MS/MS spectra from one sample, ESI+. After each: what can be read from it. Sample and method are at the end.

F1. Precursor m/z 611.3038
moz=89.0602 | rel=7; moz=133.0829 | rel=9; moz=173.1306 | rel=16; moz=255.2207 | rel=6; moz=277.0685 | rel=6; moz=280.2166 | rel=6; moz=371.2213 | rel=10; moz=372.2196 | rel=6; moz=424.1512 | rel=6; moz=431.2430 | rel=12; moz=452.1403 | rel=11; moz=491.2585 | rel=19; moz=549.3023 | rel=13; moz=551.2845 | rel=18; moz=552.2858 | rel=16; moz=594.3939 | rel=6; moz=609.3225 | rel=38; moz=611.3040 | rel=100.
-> Ion formula probably C29H48NaO12+. This scan alone may not settle the call. RT 359 s.

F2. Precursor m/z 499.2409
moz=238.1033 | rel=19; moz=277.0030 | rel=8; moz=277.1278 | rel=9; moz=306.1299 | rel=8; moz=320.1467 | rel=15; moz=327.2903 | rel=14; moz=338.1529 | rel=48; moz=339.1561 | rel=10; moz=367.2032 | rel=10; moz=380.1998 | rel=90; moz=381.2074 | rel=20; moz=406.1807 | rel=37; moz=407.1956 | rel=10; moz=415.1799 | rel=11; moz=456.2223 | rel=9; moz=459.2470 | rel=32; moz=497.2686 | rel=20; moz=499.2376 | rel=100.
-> Ion formula probably C31H32FN2O3+. Class: Pyrroles. RT 360 s.
Peak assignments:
- m/z 238.1033 C16H13FN+
- m/z 306.1299 C20H17FNO+
- m/z 499.2376 C31H32FN2O3+ precursor
Ranked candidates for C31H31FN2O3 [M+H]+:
- CC(C)c1c(C(=O)Nc2ccccc2)c(-c2ccccc2)c(-c2ccc(F)cc2)n1CCC1OCCO1 (39%)
- CC(C)c1c(C(=O)Nc2ccccc2)c(-c2ccccc2)c(-c2ccc(F)cc2)n1CCCCC(=O)O (16%)
- other (45%)

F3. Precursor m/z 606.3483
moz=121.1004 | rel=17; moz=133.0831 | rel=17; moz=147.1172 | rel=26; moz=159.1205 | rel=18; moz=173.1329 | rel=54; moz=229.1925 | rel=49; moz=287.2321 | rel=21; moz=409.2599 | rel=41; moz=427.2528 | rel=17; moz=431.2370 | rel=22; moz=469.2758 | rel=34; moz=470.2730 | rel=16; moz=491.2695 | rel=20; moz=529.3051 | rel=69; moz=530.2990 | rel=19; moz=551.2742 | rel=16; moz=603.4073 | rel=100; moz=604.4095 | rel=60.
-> Ion formula probably C29H52NO12+. This scan alone may not settle the call. RT 361 s.
Peak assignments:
- m/z 121.1004 C9H13+
- m/z 147.1172 C11H15+
- m/z 173.1329 C13H17+
- m/z 229.1925 C17H25+
- m/z 427.2528 C19H39O10+
- m/z 469.2758 C25H41O8+
- m/z 470.2730 C24H40NO8+

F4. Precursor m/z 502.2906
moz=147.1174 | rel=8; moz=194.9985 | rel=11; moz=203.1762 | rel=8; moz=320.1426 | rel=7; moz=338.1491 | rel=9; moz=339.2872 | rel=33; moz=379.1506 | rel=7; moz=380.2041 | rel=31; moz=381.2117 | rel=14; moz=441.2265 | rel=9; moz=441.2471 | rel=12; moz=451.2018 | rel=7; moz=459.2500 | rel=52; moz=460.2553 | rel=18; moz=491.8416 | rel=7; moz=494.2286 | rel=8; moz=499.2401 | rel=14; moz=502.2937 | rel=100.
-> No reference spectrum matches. Formula: undetermined. RT 361 s.

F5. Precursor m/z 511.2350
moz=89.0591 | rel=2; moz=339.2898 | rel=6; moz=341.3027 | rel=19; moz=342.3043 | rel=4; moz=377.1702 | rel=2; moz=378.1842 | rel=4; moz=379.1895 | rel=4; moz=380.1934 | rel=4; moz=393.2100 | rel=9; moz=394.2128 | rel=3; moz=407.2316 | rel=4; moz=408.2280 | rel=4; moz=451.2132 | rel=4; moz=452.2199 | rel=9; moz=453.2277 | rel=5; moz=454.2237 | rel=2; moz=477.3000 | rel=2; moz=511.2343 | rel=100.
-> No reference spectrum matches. Formula: undetermined. Neutral losses: C2H4O2 to 451.2132, C5H8O4 to 379.1895. By mass alone: 89.0591 C4H9O2+. RT 365 s.

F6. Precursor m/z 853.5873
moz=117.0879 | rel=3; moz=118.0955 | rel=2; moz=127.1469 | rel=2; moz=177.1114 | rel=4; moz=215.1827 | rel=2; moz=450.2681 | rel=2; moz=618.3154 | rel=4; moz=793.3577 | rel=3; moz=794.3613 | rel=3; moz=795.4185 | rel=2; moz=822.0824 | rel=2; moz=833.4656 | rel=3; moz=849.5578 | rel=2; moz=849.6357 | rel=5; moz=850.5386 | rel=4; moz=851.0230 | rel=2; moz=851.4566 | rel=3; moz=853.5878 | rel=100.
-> Ion formula probably C42H86NaO15+. Another ion of the same compound would help confirm this. RT 366 s.

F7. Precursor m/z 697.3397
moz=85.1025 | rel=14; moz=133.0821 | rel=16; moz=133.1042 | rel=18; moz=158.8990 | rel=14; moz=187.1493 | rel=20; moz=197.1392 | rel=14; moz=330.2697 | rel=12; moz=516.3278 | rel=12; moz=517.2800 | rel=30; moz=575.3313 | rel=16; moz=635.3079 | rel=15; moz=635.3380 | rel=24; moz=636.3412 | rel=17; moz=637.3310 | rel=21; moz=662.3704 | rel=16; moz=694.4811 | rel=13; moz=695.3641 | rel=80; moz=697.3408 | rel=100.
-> Ion formula probably C33H54NaO14+. This scan alone may not settle the call. RT 363 s.

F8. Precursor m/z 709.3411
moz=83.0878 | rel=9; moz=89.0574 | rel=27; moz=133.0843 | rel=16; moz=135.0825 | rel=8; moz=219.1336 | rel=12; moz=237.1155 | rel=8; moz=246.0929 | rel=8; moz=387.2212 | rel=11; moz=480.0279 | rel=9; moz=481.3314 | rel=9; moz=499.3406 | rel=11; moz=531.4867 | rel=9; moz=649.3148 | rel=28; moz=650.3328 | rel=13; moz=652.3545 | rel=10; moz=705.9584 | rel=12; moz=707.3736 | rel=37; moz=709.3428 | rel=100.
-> Ion formula probably C34H54NaO14+. This scan alone may not settle the call. RT 364 s.

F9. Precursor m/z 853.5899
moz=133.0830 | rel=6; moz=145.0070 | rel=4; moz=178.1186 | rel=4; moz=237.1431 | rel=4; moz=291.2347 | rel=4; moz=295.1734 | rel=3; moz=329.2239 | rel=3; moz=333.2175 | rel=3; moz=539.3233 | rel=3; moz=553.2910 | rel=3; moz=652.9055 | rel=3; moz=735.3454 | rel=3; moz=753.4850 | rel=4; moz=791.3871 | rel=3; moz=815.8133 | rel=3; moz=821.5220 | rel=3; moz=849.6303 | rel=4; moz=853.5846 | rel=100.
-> Ion formula probably C42H86NaO15+. Another ion of the same compound would help confirm this. RT 365 s.

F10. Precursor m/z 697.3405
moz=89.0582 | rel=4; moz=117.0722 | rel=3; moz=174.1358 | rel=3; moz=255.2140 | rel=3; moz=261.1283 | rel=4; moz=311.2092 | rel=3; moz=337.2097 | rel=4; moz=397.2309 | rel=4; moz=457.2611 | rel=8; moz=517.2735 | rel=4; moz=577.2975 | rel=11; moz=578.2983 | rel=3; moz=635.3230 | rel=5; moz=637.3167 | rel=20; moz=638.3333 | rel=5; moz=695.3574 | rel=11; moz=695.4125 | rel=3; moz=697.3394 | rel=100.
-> Ion formula probably C33H54NaO14+. This scan alone may not settle the call. RT 367 s.
Peak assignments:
- m/z 89.0582 C4H9O2+
- m/z 337.2097 C21H30NaO2+
- m/z 397.2309 C23H34NaO4+
- m/z 457.2611 C20H41O11+
- m/z 517.2735 C27H42NaO8+
- m/z 637.3167 C31H50NaO12+
- m/z 697.3394 C33H54NaO14+ precursor

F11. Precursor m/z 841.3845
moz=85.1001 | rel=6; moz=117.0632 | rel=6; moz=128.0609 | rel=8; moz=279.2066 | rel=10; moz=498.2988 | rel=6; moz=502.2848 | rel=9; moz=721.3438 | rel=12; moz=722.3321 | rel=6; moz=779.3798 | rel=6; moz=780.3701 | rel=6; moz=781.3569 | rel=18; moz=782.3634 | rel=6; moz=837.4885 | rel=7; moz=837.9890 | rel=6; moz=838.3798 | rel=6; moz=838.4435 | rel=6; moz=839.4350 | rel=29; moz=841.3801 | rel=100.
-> Ion formula probably C41H54N8NaO10+. This scan alone may not settle the call. RT 364 s.
Peak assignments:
- m/z 85.1001 C6H13+
- m/z 779.3798 C40H52N8NaO7+
- m/z 780.3701 C40H51N7NaO8+
- m/z 781.3569 C39H50N8NaO8+
- m/z 841.3801 C41H54N8NaO10+ precursor

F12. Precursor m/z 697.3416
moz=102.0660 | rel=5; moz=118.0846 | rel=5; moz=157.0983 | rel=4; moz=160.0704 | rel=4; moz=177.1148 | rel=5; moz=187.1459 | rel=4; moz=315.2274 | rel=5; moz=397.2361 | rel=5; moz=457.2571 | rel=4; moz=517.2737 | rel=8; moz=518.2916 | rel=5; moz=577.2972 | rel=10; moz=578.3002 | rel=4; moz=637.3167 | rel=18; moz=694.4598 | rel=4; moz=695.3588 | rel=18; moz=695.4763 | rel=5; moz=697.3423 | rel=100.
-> Ion formula probably C33H54NaO14+. This scan alone may not settle the call. RT 366 s.
Peak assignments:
- m/z 397.2361 C23H34NaO4+
- m/z 457.2571 C25H38NaO6+
- m/z 517.2737 C27H42NaO8+
- m/z 637.3167 C31H50NaO12+
- m/z 697.3423 C33H54NaO14+ precursor

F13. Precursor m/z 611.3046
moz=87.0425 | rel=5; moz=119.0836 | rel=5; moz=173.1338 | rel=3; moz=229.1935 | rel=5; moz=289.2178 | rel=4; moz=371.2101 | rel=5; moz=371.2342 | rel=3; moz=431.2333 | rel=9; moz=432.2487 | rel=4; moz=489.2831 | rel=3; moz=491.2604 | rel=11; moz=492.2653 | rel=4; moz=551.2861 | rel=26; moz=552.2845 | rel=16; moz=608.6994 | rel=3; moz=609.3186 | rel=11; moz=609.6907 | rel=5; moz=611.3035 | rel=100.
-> Ion formula probably C29H48NaO12+. This scan alone may not settle the call. RT 362 s.
Peak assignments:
- m/z 87.0425 C4H7O2+
- m/z 229.1935 C17H25+
- m/z 551.2861 C29H43O10+
- m/z 611.3035 C29H48NaO12+ precursor

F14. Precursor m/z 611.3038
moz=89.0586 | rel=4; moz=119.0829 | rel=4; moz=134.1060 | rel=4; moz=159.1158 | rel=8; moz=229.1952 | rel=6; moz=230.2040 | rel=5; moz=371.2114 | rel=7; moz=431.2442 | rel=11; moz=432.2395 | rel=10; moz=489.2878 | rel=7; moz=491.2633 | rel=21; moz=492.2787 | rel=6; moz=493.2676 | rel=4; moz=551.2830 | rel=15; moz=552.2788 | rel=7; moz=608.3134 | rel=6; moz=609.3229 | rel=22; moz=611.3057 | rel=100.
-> Ion C29H48NaO12+, likely [M+Na]+ of C29H48O12; structure open. This scan alone may not settle the call. RT 360 s.
Peak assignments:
- m/z 89.0586 C4H9O2+
- m/z 159.1158 C12H15+
- m/z 229.1952 C17H25+
- m/z 431.2442 C18H39O11+
- m/z 489.2878 C21H45O12+
- m/z 491.2633 C27H39O8+
- m/z 611.3057 C29H48NaO12+ precursor

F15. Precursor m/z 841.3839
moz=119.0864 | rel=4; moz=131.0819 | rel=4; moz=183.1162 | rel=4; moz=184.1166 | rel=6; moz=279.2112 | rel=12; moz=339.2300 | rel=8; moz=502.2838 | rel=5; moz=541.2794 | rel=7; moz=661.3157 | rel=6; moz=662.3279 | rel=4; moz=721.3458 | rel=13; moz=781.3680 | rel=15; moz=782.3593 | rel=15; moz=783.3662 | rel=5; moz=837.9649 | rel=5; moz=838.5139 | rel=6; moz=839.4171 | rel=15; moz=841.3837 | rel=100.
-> Ion formula probably C41H54N8NaO10+. This scan alone may not settle the call. RT 363 s.
Peak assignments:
- m/z 183.1162 C14H15+
- m/z 781.3680 C41H49N8O8+
- m/z 783.3662 C40H52N6NaO9+
- m/z 841.3837 C41H54N8NaO10+ precursor

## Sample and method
Organism or sample type: Homo sapiens
Instrument: maXis
Study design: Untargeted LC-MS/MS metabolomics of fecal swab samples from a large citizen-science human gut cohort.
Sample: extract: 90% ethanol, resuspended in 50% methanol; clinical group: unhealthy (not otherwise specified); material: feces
Project: AmericanGut3K dataset
Tags: Fecal
